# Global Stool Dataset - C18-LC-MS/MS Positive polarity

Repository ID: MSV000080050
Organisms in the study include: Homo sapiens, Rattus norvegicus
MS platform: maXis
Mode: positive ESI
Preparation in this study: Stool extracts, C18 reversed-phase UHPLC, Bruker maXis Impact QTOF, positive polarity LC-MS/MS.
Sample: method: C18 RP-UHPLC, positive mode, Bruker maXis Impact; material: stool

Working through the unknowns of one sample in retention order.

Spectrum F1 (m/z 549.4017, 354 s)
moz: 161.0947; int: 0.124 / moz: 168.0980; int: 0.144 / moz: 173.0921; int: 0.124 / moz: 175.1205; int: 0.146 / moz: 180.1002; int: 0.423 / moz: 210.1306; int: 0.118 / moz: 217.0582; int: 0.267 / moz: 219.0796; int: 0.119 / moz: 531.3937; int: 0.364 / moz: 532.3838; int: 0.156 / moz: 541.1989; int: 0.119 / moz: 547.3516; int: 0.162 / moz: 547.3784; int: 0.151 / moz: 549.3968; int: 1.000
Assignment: Formula candidates: C33H54N2NaO3+ (score 0.13, explains 63%).

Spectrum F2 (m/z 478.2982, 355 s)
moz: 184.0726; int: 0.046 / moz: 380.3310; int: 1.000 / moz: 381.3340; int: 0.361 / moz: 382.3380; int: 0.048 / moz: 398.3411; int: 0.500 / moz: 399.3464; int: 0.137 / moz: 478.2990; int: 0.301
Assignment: Ion formula probably C27H44NO4S+. Class: Steroids and steroid derivatives. Confidence 0.63.
Fragment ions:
  478.2990 precursor
  398.3411 C27H44NO+
  380.3310 C27H42N+

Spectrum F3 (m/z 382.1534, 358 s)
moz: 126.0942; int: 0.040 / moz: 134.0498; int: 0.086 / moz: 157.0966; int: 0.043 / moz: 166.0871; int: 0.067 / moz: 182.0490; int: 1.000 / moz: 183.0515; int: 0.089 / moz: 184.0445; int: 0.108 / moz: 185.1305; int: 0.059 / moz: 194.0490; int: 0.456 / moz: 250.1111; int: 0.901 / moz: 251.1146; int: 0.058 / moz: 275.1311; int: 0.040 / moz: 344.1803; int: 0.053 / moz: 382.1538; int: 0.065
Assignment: Likely CSc1nc(NCC=C(C)C)c2ncn(C3OC(CO)C(O)C3O)c2n1 (C16H23N5O4S, [M+H]+). Class: Purine nucleosides. Confidence 0.74.
Chance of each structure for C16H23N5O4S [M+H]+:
  CSc1nc(NCC=C(C)C)c2ncn(C3OC(CO)C(O)C3O)c2n1 (0.74)
  other (0.26)
Fragment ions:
  382.1538 precursor
  250.1111 C11H16N5S+ (*n1cnc2c(NCC=C(C)C)nc(SC)nc21)
  194.0490 C7H8N5S+
  182.0490 C6H8N5S+
  157.0966 C7H13N2O2+

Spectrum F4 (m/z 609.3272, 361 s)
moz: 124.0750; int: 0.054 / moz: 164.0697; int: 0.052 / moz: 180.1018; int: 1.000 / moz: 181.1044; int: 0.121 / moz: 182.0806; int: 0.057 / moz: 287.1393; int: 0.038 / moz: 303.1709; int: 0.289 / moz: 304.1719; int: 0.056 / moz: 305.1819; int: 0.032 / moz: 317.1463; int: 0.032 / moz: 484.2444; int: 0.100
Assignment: C33H45N4O7+; most likely C33H44N4O7 as [M+H]+. No structure assigned. Class: Tetrapyrroles and derivatives. Confidence 0.86.
Chance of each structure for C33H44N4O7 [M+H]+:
  CCC1=C(C)C(Cc2[nH]c(Cc3[nH]c(CC4NC(=O)C(C)=C4CCO)c(C)c3CCC(=O)O)c(CCC(=O)O)c2C)NC1=O (0.30)
  CC=C1C(=O)NC(Cc2[nH]c(Cc3[nH]c(=CC4NC(=O)C(C)C4CC)c(=CO)c3CCC(=O)O)c(CCC(=O)O)c2C)C1C (0.04)
  CCC1C(=O)NC(Cc2[nH]c(Cc3[nH]c(C=C4NC(=O)C(C)C4CC)c(C)c3CCC(=O)O)c(CCC(=O)O)c2C)C1=CO (0.04)
  other (0.62)
Fragment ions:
  303.1709 C17H23N2O3+
  182.0806 C9H12NO3+
  180.1018 C10H14NO2+
  164.0697 C9H10NO2+
  124.0750 C7H10NO+

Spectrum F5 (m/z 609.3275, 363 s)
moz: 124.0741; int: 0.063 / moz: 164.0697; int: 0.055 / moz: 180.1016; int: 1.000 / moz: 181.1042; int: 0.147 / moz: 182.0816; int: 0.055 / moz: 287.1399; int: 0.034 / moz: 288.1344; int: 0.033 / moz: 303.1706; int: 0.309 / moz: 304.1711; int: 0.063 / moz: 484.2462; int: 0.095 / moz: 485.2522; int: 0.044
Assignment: C33H45N4O7+; most likely C33H44N4O7 as [M+H]+. No structure assigned. Class: Tetrapyrroles and derivatives. Confidence 0.84.
Chance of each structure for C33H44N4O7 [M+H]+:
  CCC1=C(C)C(Cc2[nH]c(Cc3[nH]c(CC4NC(=O)C(C)=C4CCO)c(C)c3CCC(=O)O)c(CCC(=O)O)c2C)NC1=O (0.30)
  CC=C1C(=O)NC(Cc2[nH]c(Cc3[nH]c(=CC4NC(=O)C(C)C4CC)c(=CO)c3CCC(=O)O)c(CCC(=O)O)c2C)C1C (0.04)
  CCC1C(=O)NC(Cc2[nH]c(Cc3[nH]c(C=C4NC(=O)C(C)C4CC)c(C)c3CCC(=O)O)c(CCC(=O)O)c2C)C1=CO (0.04)
  other (0.62)
Fragment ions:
  484.2462 C31H34NO4+
  303.1706 C17H23N2O3+
  182.0816 C9H12NO3+
  180.1016 C10H14NO2+
  164.0697 C9H10NO2+

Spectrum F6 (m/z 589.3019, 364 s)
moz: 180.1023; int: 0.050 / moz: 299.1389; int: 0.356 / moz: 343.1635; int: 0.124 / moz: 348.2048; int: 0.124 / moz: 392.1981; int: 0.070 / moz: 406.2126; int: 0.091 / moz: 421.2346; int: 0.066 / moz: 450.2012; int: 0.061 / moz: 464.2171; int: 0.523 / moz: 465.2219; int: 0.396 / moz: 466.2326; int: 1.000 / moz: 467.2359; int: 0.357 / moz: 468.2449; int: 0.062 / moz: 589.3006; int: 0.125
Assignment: C33H41N4O6+; most likely C33H40N4O6 as [M+H]+. No structure assigned. Class: Tetrapyrroles and derivatives. Confidence 0.84.
Chance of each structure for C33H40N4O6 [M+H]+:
  CC=C1C(=CC2=NC(=Cc3[nH]c(CC4NC(=O)C(CC)=C4C)c(C)c3CCC(=O)O)C(CCC(=O)O)=C2C)NC(=O)C1C (in silico) (0.13)
  other (0.87)
Fragment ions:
  589.3006 precursor
  468.2449 C26H34N3O5+
  466.2326 C26H32N3O5+
  465.2219 C26H31N3O5+•
  464.2171 C26H30N3O5+
  450.2012 C25H28N3O5+
  348.2048 C22H26N3O+
  343.1635 C19H23N2O4+
  299.1389 C17H19N2O3+
  180.1023 C10H14NO2+

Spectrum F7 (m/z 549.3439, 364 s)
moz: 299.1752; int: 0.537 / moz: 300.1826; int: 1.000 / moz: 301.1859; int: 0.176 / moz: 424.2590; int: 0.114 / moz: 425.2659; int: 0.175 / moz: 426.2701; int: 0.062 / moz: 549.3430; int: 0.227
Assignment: C32H45N4O4+; most likely C32H44N4O4 as [M+H]+. No structure assigned. Class: Tetrapyrroles and derivatives. This scan alone may not settle the call. Confidence 0.82.
Fragment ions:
  549.3430 precursor
  425.2659 C27H37O4+
  424.2590 C25H34N3O3+
  300.1826 C18H24N2O2+•
  299.1752 C18H23N2O2+

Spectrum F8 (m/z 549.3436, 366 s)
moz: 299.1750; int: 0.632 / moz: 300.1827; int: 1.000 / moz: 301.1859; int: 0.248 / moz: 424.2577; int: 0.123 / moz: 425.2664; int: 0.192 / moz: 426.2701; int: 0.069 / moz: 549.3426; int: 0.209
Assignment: C32H45N4O4+; most likely C32H44N4O4 as [M+H]+. No structure assigned. This scan alone may not settle the call. Confidence 0.78.
Fragment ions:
  549.3426 precursor
  425.2664 C27H37O4+
  424.2577 C25H34N3O3+
  300.1827 C18H24N2O2+•
  299.1750 C18H23N2O2+

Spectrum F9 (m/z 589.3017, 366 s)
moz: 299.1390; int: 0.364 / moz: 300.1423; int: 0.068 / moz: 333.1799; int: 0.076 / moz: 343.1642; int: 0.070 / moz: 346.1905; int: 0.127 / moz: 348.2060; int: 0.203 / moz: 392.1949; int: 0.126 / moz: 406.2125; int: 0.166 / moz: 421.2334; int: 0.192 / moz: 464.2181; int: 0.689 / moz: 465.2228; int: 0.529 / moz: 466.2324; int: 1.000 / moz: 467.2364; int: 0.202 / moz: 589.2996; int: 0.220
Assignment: C33H41N4O6+; most likely C33H40N4O6 as [M+H]+. No structure assigned. Class: Tetrapyrroles and derivatives. Confidence 0.86.
Chance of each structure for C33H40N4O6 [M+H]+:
  CC=C1C(=CC2=NC(=Cc3[nH]c(CC4NC(=O)C(CC)=C4C)c(C)c3CCC(=O)O)C(CCC(=O)O)=C2C)NC(=O)C1C (in silico) (0.13)
  other (0.87)
Fragment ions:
  589.2996 precursor
  466.2324 C26H32N3O5+
  465.2228 C28H33O6+
  406.2125 C24H28N3O3+
  392.1949 C23H26N3O3+
  348.2060 C22H26N3O+
  346.1905 C22H24N3O+
  343.1642 C19H23N2O4+
  333.1799 C18H25N2O4+
  299.1390 C17H19N2O3+

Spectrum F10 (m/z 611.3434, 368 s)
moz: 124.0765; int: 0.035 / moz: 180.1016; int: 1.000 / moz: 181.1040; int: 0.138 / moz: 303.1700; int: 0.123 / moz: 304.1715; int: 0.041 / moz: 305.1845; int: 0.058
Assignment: Ion formula probably C33H47N4O7+. Class: Tetrapyrroles and derivatives. Confidence 0.88.
Fragment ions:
  305.1845 C17H25N2O3+
  303.1700 C17H23N2O3+
  180.1016 C10H14NO2+

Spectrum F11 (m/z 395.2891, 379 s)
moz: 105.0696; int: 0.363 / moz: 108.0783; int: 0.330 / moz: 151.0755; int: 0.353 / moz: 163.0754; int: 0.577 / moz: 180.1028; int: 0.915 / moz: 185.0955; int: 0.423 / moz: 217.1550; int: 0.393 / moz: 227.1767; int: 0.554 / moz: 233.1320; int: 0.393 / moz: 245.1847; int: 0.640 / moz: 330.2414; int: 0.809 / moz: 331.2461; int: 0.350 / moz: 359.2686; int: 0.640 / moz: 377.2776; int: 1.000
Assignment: Neutral losses: H2O to 377.2776, 2 H2O to 359.2686. Fragments with one fitting formula: 105.0696 C8H9+.

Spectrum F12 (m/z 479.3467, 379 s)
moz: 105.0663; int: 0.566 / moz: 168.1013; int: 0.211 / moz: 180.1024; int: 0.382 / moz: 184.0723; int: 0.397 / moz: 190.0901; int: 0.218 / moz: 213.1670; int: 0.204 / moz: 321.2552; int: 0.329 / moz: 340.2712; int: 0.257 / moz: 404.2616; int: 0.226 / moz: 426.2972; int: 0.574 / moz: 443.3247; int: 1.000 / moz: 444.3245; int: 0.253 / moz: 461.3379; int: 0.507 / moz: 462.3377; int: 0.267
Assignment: Formula candidates: C27H47N2O5+ (score 0.75, explains 66%). The first would be C27H46N2O5 as [M+H]+. Assuming C27H47N2O5+: fragment formulas: 461.3379 C27H45N2O4+, 443.3247 C27H43N2O3+, 426.2972 C27H40NO3+, 321.2552 C24H33+, 180.1024 C10H14NO2+, 168.1013 C9H14NO2+, 105.0663 C3H9N2O2+. Neutral losses: 2 H2O to 443.3247.

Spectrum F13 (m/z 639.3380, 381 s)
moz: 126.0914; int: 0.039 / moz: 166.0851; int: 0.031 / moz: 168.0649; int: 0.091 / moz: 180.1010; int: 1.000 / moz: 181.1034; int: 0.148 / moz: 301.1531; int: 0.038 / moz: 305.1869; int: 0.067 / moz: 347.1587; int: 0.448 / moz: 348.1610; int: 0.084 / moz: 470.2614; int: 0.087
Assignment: C34H47N4O8+; most likely C34H46N4O8 as [M+H]+. No structure assigned. Confidence 0.75.
Fragment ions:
  470.2614 C26H36N3O5+
  347.1587 C18H23N2O5+
  180.1010 C10H14NO2+
  168.0649 C8H10NO3+

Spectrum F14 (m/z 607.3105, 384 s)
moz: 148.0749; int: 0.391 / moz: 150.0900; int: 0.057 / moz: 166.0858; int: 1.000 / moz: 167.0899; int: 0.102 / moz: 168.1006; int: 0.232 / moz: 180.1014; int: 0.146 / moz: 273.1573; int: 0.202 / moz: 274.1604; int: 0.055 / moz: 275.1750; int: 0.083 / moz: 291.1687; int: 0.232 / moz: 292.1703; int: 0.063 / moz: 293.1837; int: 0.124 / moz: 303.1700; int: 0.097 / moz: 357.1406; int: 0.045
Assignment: C33H43N4O7+; most likely C33H42N4O7 as [M+H]+. No structure assigned. Class: Tetrapyrroles and derivatives. Confidence 0.70.
Fragment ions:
  357.1406 C14H21N4O7+
  303.1700 C17H23N2O3+
  293.1837 C16H25N2O3+
  291.1687 C16H23N2O3+
  275.1750 C16H23N2O2+
  273.1573 C16H21N2O2+
  180.1014 C10H14NO2+
  168.1006 C9H14NO2+
  166.0858 C9H12NO2+
  150.0900 C9H12NO+
  148.0749 C9H10NO+

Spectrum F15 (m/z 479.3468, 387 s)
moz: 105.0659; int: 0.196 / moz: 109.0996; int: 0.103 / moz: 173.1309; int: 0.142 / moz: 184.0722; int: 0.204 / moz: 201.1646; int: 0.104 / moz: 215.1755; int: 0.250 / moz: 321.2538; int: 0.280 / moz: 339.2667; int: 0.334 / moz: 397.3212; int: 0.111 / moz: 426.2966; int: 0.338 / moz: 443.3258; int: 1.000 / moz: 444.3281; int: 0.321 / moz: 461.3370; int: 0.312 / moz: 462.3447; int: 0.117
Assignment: C27H47N2O5+; most likely C27H46N2O5 as [M+H]+. No structure assigned. Class: Steroids and steroid derivatives. Confidence 0.85.
Chance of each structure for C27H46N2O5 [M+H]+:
  CC(CCC(=O)NCC(N)C(=O)O)C1CCC2C3CCC4CC(O)CCC4(C)C3CC(O)C12C (in silico) (0.14)
  CC(CCC(=O)NC(CN)C(=O)O)C1CCC2C3CCC4CC(O)CCC4(C)C3CC(O)C12C (in silico) (0.05)
  CC(CCC(=O)NC(CO)C(N)=O)C1CCC2C3CCC4CC(O)CCC4(C)C3CC(O)C12C (in silico) (0.03)
  other (0.78)
Fragment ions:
  462.3447 C27H46N2O4+•
  461.3370 C27H45N2O4+
  443.3258 C27H43N2O3+
  426.2966 C27H40NO3+
  397.3212 C26H41N2O+
  339.2667 C24H35O+
  321.2538 C19H33N2O2+
  215.1755 C11H23N2O2+
  184.0722 C9H12O4+•
  173.1309 C13H17+
  105.0659 C3H9N2O2+

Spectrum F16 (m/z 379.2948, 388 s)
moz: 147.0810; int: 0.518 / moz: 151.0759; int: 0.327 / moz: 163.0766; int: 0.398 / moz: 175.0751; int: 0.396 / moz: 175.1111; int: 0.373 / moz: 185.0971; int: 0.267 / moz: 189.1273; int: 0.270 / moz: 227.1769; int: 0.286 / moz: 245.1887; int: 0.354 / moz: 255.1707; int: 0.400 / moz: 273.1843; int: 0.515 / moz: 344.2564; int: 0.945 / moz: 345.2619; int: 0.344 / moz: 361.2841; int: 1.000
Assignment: C22H39N2O3+; most likely C22H38N2O3 as [M+H]+. No structure assigned. Confidence 0.76.
Fragment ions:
  361.2841 C22H37N2O2+
  344.2564 C22H34NO2+
  255.1707 C13H23N2O3+
  245.1887 C17H25O+
  189.1273 C13H17O+
  175.1111 C12H15O+
  175.0751 C11H11O2+
  151.0759 C9H11O2+

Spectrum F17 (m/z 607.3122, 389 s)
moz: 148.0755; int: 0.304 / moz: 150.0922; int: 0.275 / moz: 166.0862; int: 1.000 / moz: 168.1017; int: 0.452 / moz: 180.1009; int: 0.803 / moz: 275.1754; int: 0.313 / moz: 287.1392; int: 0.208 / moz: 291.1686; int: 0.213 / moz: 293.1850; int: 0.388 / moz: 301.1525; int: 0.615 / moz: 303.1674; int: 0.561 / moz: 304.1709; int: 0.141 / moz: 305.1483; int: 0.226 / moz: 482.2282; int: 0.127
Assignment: C33H43N4O7+; most likely C33H42N4O7 as [M+H]+. No structure assigned. Class: Tetrapyrroles and derivatives. Confidence 0.80.
Fragment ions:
  305.1483 C16H21N2O4+
  301.1525 C17H21N2O3+
  293.1850 C16H25N2O3+
  291.1686 C16H23N2O3+
  287.1392 C16H19N2O3+
  275.1754 C16H23N2O2+
  180.1009 C10H14NO2+
  168.1017 C9H14NO2+
  166.0862 C9H12NO2+
  148.0755 C9H10NO+

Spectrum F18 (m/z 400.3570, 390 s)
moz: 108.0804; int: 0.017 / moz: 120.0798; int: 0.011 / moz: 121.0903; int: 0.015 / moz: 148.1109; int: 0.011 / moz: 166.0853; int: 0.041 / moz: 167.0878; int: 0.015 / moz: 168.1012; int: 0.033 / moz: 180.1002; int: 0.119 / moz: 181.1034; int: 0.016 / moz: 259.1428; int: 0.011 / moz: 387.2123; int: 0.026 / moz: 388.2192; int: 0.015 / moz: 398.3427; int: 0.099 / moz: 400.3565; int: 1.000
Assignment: Ion formula probably C27H46NO+. This scan alone may not settle the call.

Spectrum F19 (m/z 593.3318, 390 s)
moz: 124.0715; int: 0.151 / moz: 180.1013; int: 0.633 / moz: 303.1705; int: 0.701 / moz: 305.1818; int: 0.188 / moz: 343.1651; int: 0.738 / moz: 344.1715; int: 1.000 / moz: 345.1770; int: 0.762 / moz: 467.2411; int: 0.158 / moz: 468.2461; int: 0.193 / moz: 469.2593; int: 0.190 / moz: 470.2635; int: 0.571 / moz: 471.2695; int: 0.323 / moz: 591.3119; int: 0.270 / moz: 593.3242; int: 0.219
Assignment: [M+H]+ of C33H44N4O6; best candidate, uncertain: Urobilinogen, CCC1=C(C)C(Cc2[nH]c(Cc3[nH]c(CC4NC(=O)C(C)=C4CC)c(C)c3CCC(=O)O)c(CCC(=O)O)c2C)NC1=O. Class: Tetrapyrroles and derivatives. Confidence 0.59.
Chance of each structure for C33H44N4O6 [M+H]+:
  Urobilinogen, CCC1=C(C)C(Cc2[nH]c(Cc3[nH]c(CC4NC(=O)C(C)=C4CC)c(C)c3CCC(=O)O)c(CCC(=O)O)c2C)NC1=O (0.59)
  CCC1=C(C)C(Cc2[nH]c(Cc3[nH]c(CC4NC(=O)C(CC)=C4C)c(C)c3CCC(=O)O)c(CCC(=O)O)c2C)NC1=O (0.05)
  other (0.36)
Fragment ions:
  471.2695 C26H37N3O5+•
  470.2635 C26H36N3O5+
  468.2461 C26H34N3O5+
  467.2411 C28H35O6+
  345.1770 C14H25N4O6+
  344.1715 C19H24N2O4+•
  343.1651 C19H23N2O4+
  305.1818 C12H25N4O5+
  303.1705 C17H23N2O3+
  180.1013 C10H14NO2+

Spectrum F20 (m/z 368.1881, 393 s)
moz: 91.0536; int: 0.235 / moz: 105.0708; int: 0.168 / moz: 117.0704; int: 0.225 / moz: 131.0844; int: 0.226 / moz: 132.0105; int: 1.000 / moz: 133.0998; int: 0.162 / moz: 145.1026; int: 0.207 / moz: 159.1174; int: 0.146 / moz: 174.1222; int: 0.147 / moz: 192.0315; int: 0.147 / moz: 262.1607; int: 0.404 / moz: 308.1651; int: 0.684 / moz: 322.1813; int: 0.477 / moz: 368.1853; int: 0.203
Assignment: C19H30NO4S+; most likely C19H29NO4S as [M+H]+. No structure assigned. Confidence 0.85.
Fragment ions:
  368.1853 precursor
  322.1813 C18H28NO2S+
  308.1651 C17H26NO2S+
  262.1607 C16H24NS+
  192.0315 C6H10NO4S+
  133.0998 C10H13+
  132.0105 C4H6NO2S+
  131.0844 C10H11+
  117.0704 C9H9+
  91.0536 C7H7+

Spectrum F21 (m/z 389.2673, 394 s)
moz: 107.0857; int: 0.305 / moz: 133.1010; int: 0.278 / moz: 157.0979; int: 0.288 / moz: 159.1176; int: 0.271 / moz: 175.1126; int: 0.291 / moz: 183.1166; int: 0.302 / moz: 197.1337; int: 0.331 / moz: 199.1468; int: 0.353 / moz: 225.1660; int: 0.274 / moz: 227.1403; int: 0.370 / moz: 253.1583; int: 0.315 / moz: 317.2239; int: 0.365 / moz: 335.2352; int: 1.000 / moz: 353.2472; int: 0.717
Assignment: Likely 7-Ketodeoxycholic acid, CC(CCC(=O)O)C1CCC2C3C(=O)CC4CC(O)CCC4(C)C3CC(O)C12C (C24H38O5, [M+H-H2O]+).

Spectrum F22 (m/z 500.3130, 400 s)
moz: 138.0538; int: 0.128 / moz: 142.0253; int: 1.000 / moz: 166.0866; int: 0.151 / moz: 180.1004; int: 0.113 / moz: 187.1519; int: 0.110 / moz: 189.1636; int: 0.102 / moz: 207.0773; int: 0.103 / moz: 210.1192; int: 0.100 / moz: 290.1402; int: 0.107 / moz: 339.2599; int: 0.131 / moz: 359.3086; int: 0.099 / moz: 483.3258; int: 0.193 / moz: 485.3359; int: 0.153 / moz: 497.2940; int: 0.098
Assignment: Ion formula probably C26H47NO6P+. Confidence 0.58.
Fragment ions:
  207.0773 C8H16O4P+
  189.1636 C14H21+
  180.1004 C10H14NO2+
  166.0866 C9H12NO2+
  142.0253 C2H9NO4P+
  138.0538 C7H8NO2+

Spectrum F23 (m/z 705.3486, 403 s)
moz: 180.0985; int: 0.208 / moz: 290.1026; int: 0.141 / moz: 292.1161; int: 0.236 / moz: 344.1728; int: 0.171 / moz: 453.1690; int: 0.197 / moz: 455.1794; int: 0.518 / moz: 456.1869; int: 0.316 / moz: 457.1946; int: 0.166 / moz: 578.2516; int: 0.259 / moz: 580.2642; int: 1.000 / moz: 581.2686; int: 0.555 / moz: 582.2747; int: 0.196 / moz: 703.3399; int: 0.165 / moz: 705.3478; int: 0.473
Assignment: Ion formula probably C38H49N4O9+. Another ion of the same compound would help confirm this. Confidence 0.58.
Fragment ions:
  705.3478 precursor
  581.2686 C31H39N3O8+•
  578.2516 C36H36NO6+
  457.1946 C24H29N2O7+
  456.1869 C24H28N2O7+•
  455.1794 C24H27N2O7+
  453.1690 C29H25O5+
  344.1728 C22H22N3O+
  292.1161 C15H18NO5+
  290.1026 C15H16NO5+

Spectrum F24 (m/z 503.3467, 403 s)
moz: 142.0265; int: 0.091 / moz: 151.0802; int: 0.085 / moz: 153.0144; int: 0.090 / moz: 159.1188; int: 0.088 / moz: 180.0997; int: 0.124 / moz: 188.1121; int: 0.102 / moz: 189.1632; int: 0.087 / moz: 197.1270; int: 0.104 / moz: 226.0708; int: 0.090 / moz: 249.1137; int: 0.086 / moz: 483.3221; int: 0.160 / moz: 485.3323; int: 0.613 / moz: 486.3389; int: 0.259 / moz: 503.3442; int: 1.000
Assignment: Ion formula probably C29H47N2O5+. This scan alone may not settle the call.

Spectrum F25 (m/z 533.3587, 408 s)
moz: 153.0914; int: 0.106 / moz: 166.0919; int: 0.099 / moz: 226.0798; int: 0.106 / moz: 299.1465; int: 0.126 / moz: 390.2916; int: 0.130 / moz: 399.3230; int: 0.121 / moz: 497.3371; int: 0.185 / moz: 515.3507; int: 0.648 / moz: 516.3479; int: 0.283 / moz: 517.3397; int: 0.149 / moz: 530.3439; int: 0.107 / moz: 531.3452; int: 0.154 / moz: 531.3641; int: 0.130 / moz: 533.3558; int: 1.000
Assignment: Neutral losses: 2 H2O to 497.3371. Fragments with one fitting formula: 153.0914 C9H13O2+.

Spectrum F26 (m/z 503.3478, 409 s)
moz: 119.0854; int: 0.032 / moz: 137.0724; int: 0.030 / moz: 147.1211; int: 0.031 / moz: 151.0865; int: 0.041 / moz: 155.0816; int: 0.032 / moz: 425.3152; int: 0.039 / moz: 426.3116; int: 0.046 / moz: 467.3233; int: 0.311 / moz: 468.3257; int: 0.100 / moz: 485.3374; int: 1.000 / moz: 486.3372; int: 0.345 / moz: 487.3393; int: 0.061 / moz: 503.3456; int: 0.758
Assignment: Ion formula probably C29H47N2O5+. This scan alone may not settle the call. Confidence 0.76.
Fragment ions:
  503.3456 precursor
  485.3374 C29H45N2O4+
  467.3233 C29H43N2O3+
  151.0865 C8H11N2O+

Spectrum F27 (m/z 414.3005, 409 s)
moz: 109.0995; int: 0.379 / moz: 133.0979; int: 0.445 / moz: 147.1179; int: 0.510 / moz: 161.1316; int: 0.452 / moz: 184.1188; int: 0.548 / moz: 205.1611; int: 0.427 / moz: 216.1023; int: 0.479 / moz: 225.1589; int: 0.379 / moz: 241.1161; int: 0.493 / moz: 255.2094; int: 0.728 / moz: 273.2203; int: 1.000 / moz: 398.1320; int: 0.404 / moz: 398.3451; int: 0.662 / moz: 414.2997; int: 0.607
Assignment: Ion formula probably C26H40NO3+. Some main peaks are unassigned, so the spectrum may be mixed.

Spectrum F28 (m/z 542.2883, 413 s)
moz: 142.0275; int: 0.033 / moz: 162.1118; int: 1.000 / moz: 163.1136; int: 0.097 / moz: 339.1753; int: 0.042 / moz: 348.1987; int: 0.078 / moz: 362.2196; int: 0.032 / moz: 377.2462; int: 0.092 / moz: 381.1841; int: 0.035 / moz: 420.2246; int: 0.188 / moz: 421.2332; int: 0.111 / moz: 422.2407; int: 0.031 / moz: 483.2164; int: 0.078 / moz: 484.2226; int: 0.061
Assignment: Formula candidates: C26H44N3O7S+ (score 0.13, explains 90%).

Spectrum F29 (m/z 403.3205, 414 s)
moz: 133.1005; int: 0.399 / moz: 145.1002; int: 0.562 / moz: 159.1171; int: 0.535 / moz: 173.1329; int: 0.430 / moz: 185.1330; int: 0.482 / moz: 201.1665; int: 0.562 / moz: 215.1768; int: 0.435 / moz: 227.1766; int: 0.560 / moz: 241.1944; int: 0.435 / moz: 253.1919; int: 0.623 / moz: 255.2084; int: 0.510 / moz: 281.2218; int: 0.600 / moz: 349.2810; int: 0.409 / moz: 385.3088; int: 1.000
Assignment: [M+H-2H2O]+ of C26H46O5; probably CC(CCC(O)CCO)C1CCC2C3C(O)CC4CC(O)CCC4(C)C3CC(O)C12C or a near isomer.
